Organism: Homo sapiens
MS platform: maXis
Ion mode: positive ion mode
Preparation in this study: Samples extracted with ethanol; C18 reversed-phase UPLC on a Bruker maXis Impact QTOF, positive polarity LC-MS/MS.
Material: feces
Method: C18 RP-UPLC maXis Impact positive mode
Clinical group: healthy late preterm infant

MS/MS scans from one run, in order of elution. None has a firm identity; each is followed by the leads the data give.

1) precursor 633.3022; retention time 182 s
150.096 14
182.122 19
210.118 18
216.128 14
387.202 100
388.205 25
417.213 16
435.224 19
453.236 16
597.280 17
Neutral losses: 2 H2O to 597.280, C6H12O6 to 453.236. No confident formula. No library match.

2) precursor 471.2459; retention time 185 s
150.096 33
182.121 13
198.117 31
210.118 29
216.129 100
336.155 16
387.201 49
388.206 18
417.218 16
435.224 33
Neutral losses: 2 H2O to 435.224, 3 H2O to 417.218. No confident formula. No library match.

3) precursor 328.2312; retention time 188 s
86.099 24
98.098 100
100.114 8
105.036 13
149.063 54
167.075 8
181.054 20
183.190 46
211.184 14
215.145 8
Low-mass fragments fit 100.114 C6H14N+, 98.098 C6H12N+. No confident formula. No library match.

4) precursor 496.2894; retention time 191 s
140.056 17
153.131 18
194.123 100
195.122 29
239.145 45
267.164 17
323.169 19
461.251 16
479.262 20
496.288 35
Neutral losses: NH3 to 479.262, H2O + NH3 to 461.251. No confident formula. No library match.

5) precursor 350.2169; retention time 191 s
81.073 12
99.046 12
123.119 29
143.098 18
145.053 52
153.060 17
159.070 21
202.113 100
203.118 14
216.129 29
Low-mass fragments fit 123.119 C9H15+. No confident formula. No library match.

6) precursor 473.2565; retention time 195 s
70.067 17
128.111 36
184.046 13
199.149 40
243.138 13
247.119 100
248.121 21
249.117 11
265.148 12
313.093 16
Low-mass fragments fit 70.067 C4H8N+. No confident formula. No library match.

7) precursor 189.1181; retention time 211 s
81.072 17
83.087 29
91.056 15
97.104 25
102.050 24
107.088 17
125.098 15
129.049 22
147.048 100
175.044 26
Low-mass fragments fit 83.087 C6H11+. No confident formula. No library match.

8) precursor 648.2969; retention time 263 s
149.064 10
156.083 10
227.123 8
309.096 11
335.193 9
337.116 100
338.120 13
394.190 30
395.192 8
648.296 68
Candidate ion formulas, none certain: C32H46N3O9S+ (97% of fragment height). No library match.

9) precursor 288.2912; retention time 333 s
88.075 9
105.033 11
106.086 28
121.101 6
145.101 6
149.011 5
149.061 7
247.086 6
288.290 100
Ion formula probably C17H38NO2+. Confidence 0.86.
Chance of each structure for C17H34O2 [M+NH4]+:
  Methyl hexadecanoate, CCCCCCCCCCCCCCCC(=O)OC, p=0.30
  FA 17:0, CCCCCCCCCCCCCCCCC(=O)O, p=0.08
  not listed, p=0.62
Fragment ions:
  m/z 88.075 C4H10NO+
  m/z 106.086 C4H12NO2+
  m/z 121.101 C9H13+
  m/z 288.290 precursor

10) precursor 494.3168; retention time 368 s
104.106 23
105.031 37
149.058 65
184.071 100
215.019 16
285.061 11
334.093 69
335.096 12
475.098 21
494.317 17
Low-mass fragments fit 104.106 C5H14NO+. No confident formula. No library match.

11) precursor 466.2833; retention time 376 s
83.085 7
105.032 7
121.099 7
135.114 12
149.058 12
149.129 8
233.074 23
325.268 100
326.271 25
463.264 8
Neutral losses: C2H8NO4P to 325.268. Low-mass fragments fit 83.085 C6H11+. No confident formula. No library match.

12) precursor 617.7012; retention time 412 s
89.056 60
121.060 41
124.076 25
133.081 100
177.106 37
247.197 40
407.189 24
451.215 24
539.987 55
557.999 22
No confident formula. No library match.

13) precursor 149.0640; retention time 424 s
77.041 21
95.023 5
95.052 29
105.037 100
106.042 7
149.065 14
Candidate ion formulas, none certain: C6H13O2S+ (59% of fragment height). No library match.

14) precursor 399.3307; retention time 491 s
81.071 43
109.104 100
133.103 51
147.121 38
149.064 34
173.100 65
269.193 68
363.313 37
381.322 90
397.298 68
Ion formula probably C27H43O2+. This scan alone may not settle the call.

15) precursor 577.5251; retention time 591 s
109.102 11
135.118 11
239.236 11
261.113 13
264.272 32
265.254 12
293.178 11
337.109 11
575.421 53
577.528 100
Low-mass fragments fit 135.118 C10H15+, 109.102 C8H13+. No confident formula. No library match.

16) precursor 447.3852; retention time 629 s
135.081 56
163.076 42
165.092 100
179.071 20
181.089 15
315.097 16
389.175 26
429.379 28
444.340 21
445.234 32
Ion formula probably C29H51O3+. This ion alone may not settle the call. Confidence 0.60.
Fragment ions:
  m/z 135.081 C9H11O+
  m/z 163.076 C10H11O2+
  m/z 165.092 C10H13O2+
  m/z 179.071 C10H11O3+

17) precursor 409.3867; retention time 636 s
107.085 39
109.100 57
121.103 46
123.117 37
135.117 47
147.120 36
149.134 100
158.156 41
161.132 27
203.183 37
Composition C30H49+; not identified further. This scan alone may not settle the call. Confidence 0.93.
Fragment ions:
  m/z 107.085 C8H11+
  m/z 109.100 C8H13+
  m/z 121.103 C9H13+
  m/z 123.117 C9H15+
  m/z 135.117 C10H15+
  m/z 149.134 C11H17+
  m/z 161.132 C12H17+
